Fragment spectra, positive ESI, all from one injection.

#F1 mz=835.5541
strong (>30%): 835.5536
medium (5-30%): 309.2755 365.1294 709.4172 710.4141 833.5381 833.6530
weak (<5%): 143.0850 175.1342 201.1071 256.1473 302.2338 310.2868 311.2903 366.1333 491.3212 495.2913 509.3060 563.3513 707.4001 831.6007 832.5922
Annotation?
C45H80NaO12+; most likely C45H80O12 as [M+Na]+. No structure assigned. Another ion of the same compound would help confirm this. Observed at 9.2 min.
Fragment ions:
  835.5536 C45H80NaO12+ precursor
  709.4172 C36H62NaO12+
  707.4001 C36H60NaO12+
  311.2903 C20H39O2+
  201.1071 C8H18NaO4+
  143.0850 C11H11+

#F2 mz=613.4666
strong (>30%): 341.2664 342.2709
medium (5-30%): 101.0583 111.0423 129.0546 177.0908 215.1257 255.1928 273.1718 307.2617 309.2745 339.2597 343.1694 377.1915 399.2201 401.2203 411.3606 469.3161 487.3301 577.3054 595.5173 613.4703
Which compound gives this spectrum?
Best ion formula, uncertain: C35H65O8+. Another ion of the same compound would help confirm this. Observed at 9.2 min.
Fragment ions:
  613.4703 C35H65O8+ precursor
  469.3161 C26H45O7+
  343.1694 C17H27O7+
  341.2664 C20H37O4+
  309.2745 C20H37O2+
  307.2617 C20H35O2+
  255.1928 C15H27O3+
  215.1257 C11H19O4+
  177.0908 C11H13O2+
  129.0546 C6H9O3+
  111.0423 C6H7O2+
  101.0583 C5H9O2+

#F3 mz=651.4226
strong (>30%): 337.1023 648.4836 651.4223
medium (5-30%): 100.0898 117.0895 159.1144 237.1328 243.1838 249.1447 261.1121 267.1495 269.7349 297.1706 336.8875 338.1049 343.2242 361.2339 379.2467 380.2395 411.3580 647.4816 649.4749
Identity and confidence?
Best ion formula, uncertain: C35H64KO8+. Another ion of the same compound would help confirm this. Observed at 9.3 min.
Fragment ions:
  651.4223 C35H64KO8+ precursor
  379.2467 C22H35O5+
  297.1706 C16H25O5+
  267.1495 C17H24K+
  261.1121 C15H17O4+
  249.1447 C15H21O3+
  237.1328 C10H21O6+
  159.1144 C12H15+
  117.0895 C6H13O2+

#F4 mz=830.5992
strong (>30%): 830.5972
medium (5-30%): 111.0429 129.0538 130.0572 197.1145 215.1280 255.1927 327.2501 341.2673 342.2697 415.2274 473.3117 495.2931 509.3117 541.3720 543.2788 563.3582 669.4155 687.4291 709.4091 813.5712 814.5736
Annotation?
Best ion formula, uncertain: C45H84NO12+. A better scan would help confirm this. Observed at 9.3 min.
Fragment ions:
  830.5972 C45H84NO12+ precursor
  813.5712 C45H81O12+ (loss of NH3)
  687.4291 C36H63O12+
  541.3720 C30H53O8+
  473.3117 C25H45O8+
  341.2673 C20H37O4+
  327.2501 C19H35O4+
  255.1927 C15H27O3+
  215.1280 C11H19O4+
  197.1145 C11H17O3+
  129.0538 C6H9O3+
  111.0429 C6H7O2+

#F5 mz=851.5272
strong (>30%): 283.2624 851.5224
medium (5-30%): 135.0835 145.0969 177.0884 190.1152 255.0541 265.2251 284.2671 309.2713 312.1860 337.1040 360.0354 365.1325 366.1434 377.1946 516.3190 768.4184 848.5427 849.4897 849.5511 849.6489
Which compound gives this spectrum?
Best ion formula, uncertain: C45H80KO12+. Another ion of the same compound would help confirm this. Observed at 9.3 min.
Fragment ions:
  851.5224 C45H80KO12+ precursor
  283.2624 C18H35O2+
  265.2251 C16H34K+
  255.0541 C17H12K+
  177.0884 C11H13O2+

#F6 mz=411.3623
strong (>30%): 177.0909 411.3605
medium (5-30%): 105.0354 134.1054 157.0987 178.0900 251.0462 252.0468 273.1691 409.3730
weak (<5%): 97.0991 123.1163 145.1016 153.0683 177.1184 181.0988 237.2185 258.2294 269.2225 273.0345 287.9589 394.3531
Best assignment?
Best ion formula, uncertain: C29H47O+. Possibly formed in the source. Observed at 9.4 min.

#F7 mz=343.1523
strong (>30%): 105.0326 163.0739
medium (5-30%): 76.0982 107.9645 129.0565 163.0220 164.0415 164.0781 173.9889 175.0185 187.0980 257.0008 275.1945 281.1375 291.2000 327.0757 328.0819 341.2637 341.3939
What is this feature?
Tentatively Di(propylene glycol) dibenzoate, CC(COCC(C)OC(=O)c1ccccc1)OC(=O)c1ccccc1 or a related isomer (C20H22O5, [M+H]+). A better scan would help confirm this. Observed at 9.4 min.
Fragment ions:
  163.0739 C10H11O2+
  105.0326 C7H5O+
Chance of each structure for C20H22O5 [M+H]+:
  Di(propylene glycol) dibenzoate, CC(COCC(C)OC(=O)c1ccccc1)OC(=O)c1ccccc1 0.46
  3-(3-benzoyloxypropoxy)propyl benzoate, O=C(OCCCOCCCOC(=O)c1ccccc1)c1ccccc1 0.10
  2-(2-benzoyloxypropoxy)propyl benzoate, CC(COC(=O)c1ccccc1)OCC(C)OC(=O)c1ccccc1 0.08
  something else 0.36

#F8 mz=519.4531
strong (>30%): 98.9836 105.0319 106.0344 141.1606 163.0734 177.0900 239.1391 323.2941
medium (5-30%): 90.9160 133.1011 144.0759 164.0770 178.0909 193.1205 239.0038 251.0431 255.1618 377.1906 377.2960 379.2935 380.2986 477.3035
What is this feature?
Best ion formula, uncertain: C30H64O4P+. Some main peaks are unassigned, so the spectrum may be mixed. Observed at 9.4 min.

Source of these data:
Organism or sample type: Homo sapiens
Mass spectrometer: maXis
Sample metadata: material: skin swab
Data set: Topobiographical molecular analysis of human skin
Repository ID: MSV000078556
